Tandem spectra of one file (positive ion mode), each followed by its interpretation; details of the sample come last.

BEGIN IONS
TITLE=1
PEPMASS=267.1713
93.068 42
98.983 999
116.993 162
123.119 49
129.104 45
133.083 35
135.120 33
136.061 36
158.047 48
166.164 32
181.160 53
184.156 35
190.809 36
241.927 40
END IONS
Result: C12H28O4P+; most likely C12H27O4P as [M+H]+. No structure assigned. Some main peaks are unassigned, so the spectrum may be mixed. Retention time: 5.3 min.

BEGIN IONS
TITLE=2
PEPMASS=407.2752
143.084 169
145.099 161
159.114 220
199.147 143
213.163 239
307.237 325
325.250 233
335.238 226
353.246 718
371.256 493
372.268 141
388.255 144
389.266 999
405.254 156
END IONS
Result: Ranked ion formulas (unconfirmed): C22H40NaO5+, score 0.20. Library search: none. Retention time: 4.1 min.

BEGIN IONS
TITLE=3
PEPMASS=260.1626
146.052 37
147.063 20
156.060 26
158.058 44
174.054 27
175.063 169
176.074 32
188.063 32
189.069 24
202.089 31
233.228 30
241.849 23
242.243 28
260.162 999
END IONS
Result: No formula scored well. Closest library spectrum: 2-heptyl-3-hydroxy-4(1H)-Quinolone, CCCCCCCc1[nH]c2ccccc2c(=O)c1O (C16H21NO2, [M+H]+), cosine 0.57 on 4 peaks; too weak to name it. Retention time: 8.2 min.

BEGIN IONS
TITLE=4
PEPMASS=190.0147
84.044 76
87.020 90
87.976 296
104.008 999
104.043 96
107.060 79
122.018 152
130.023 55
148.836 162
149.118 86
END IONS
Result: By mass alone: 84.044 C4H6NO+. No formula scored well. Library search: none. Retention time: 10.4 min.

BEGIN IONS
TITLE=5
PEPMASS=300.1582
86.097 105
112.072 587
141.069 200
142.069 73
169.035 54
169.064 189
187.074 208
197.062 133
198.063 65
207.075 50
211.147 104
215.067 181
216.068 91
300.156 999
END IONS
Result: By mass alone: 141.069 C11H9+, 86.097 C5H12N+. Commonly read as 86.097 (leucine or isoleucine immonium), though other structures fit. No formula scored well. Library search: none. Retention time: 4.7 min.

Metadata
Source: Homo sapiens
Instrument: maXis impact HD
Extract: 90% ethanol-water
Method: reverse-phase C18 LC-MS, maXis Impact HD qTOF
Material: stool (fecal swab)
Project: American Gut Phase 1 - Metabolomics
Accession: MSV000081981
